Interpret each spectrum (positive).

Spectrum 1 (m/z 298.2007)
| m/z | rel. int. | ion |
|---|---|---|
| 99.0804 | 7 | C6H11O+ |
| 100.0392 | 5 | C4H6NO2+ |
| 107.0856 | 4 | C8H11+ |
| 109.1012 | 41 | C8H13+ |
| 115.0389 | 12 | C5H7O3+ |
| 123.1167 | 4 |  |
| 132.0655 | 8 | C5H10NO3+ |
| 149.1325 | 9 | C11H17+ |
| 167.1431 | 100 | C11H19O+ |
| 298.2009 | 23 | C16H28NO4+ precursor |
Tentative composition C16H28NO4+. RT 189 s.

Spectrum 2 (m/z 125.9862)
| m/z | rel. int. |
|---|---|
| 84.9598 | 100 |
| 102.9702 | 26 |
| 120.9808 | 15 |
Reads as calcium adduct ion (CaC3H4NO2+). RT 190 s.

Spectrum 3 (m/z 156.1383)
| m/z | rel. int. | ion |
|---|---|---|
| 83.0493 | 3 | C5H7O+ loss of C4H11N |
| 85.0650 | 14 | C5H9O+ loss of C4H9N |
| 86.0600 | 8 | C4H8NO+ loss of C5H10 |
| 86.0964 | 5 | C5H12N+ loss of C4H6O |
| 100.0758 | 3 | C5H10NO+ loss of C4H8 |
| 113.1070 | 2 |  |
| 114.0549 | 3 |  |
| 114.0664 | 2 |  |
| 138.0552 | 2 |  |
| 156.1384 | 100 | C9H18NO+ precursor |
Likely formula C9H17NO ([M+H]+, ion C9H18NO+). RT 190 s.

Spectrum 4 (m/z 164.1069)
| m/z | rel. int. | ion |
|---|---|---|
| 107.0729 | 3 |  |
| 121.0885 | 1 |  |
| 122.0964 | 37 | C8H12N+ loss of C2H2O |
| 134.0599 | 7 | C8H8NO+ loss of C2H6 |
| 149.0835 | 16 | C9H11NO+• |
| 164.1070 | 100 | C10H14NO+ precursor |
Likely 1-[4-(dimethylamino)phenyl]ethanone, CC(=O)c1ccc(N(C)C)cc1 (C10H13NO, [M+H]+). Likely class: Organooxygen compounds. RT 191 s.
Structure candidates for C10H13NO [M+H]+, most likely first: 1-[4-(dimethylamino)phenyl]ethanone, CC(=O)c1ccc(N(C)C)cc1, p=72%; 1-[3-(dimethylamino)phenyl]ethanone, CC(=O)c1cccc(N(C)C)c1, p=6%; other, p=22%

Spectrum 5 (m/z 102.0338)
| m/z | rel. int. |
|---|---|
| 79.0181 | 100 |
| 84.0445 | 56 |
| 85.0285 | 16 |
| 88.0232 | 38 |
No formula scored well. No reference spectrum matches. RT 192 s.

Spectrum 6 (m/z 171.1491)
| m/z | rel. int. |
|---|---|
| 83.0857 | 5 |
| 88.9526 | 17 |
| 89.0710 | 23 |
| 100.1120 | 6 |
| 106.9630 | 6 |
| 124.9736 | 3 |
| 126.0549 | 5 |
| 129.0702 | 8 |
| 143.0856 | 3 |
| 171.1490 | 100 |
Likely formula C9H18N2O ([M+H]+, ion C9H19N2O+). RT 192 s.

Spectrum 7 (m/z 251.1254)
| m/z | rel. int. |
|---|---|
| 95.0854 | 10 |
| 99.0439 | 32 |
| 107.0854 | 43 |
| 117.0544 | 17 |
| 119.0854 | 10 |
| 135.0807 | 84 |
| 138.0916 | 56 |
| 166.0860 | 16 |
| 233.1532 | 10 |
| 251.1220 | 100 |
Low-mass fragments fit 117.0544 C5H9O3+, 107.0854 C8H11+, 95.0854 C7H11+. No formula scored well. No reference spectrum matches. RT 193 s.

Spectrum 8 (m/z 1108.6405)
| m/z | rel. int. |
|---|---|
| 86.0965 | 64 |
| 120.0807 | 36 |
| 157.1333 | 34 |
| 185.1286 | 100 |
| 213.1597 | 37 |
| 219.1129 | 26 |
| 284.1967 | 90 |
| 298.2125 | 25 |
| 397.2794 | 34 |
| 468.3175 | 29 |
Low-mass fragments fit 120.0807 C8H10N+, 86.0965 C5H12N+. Commonly read as 120.0807 (phenylalanine immonium), 86.0965 (leucine or isoleucine immonium), though other structures fit. No formula scored well. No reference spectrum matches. RT 194 s.

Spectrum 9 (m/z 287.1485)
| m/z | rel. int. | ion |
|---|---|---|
| 81.0700 | 14 | C6H9+ |
| 89.0597 | 12 | C4H9O2+ |
| 109.0648 | 16 | C7H9O+ |
| 113.0597 | 100 | C6H9O2+ |
| 127.0752 | 11 | C7H11O2+ |
| 153.0910 | 21 | C9H13O2+ |
| 163.1117 | 9 | C11H15O+ |
| 181.0860 | 64 | C10H13O3+ |
| 199.0964 | 43 | C10H15O4+ loss of C4H8O2 |
| 287.1507 | 72 | C14H23O6+ precursor |
Tentative composition C14H23O6+. The call may need more than this one scan. RT 197 s.
Structure candidates for C14H22O6 [M+H]+, most likely first: C=C(C)C(=O)OCCOCCOCCOC(=O)C(=C)C, p=37%; other, p=63%

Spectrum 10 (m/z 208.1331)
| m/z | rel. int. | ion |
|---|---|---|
| 84.9598 | 12 |  |
| 120.0807 | 100 | C8H10N+ loss of C4H8O2 |
| 143.9968 | 5 |  |
| 208.1330 | 16 | C12H18NO2+ precursor |
Tentative composition C12H18NO2+. RT 198 s.

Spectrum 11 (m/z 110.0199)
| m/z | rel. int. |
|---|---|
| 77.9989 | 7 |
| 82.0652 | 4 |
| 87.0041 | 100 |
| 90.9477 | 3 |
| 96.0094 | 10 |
Reads as magnesium adduct ion (MgC2H4N3O+). This scan alone may not settle the call. RT 201 s.

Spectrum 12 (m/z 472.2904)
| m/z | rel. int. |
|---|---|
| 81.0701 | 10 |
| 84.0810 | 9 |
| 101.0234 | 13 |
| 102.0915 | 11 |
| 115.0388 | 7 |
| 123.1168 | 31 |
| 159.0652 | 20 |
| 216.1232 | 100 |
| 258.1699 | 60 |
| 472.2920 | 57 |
Tentative formulas, best first: C24H42NO8+, score 0.51. Under C24H42NO8+: peaks explained: 258.1699 C13H24NO4+, 216.1232 C10H18NO4+, 159.0652 C7H11O4+, 123.1168 C9H15+, 115.0388 C5H7O3+, 101.0234 C4H5O3+, 81.0701 C6H9+. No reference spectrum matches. RT 202 s.

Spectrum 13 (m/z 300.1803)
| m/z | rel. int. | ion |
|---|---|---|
| 81.0701 | 12 | C6H9+ |
| 86.0602 | 59 | C4H8NO+ |
| 102.0914 | 12 | C5H12NO+ |
| 112.0757 | 7 | C6H10NO+ |
| 120.0808 | 9 | C8H10N+ |
| 123.1168 | 100 | C9H15+ |
| 137.1073 | 7 |  |
| 163.1122 | 15 | C11H15O+ |
| 164.1152 | 17 |  |
| 168.1384 | 31 | C10H18NO+ |
Tentative composition C15H26NO5+. RT 202 s.

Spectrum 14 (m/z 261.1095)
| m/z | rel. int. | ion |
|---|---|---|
| 81.0700 | 4 | C6H9+ |
| 107.0852 | 2 | C8H11+ |
| 109.0648 | 3 | C7H9O+ |
| 141.0910 | 24 | C8H13O2+ |
| 151.0760 | 2 | C9H11O2+ |
| 169.0861 | 13 | C9H13O3+ loss of C4H5NaO |
| 187.0964 | 2 | C9H15O4+ loss of C4H3Na |
| 189.9972 | 2 |  |
| 237.9084 | 3 |  |
| 261.1097 | 100 | C13H18NaO4+ precursor |
Tentative composition C13H18NaO4+. This scan alone may not settle the call. RT 205 s.

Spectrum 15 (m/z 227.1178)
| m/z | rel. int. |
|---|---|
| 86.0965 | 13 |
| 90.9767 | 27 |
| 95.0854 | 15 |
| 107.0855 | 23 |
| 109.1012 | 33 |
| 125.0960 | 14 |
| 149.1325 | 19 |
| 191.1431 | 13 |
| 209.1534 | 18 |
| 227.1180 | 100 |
Low-mass fragments fit 149.1325 C11H17+, 109.1012 C8H13+, 107.0855 C8H11+, 95.0854 C7H11+, 86.0965 C5H12N+. Commonly read as 86.0965 (leucine or isoleucine immonium), though other structures fit. No formula scored well. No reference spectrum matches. RT 207 s.

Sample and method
Organism: Homo sapiens
MS platform: Q Exactive
Run details: clinical group: no disease reported; method: C18 reverse phase, ESI positive, Q Exactive; extract: methanol-water (1:1); material: tooth powder
Dataset: phase2 1000 teeth
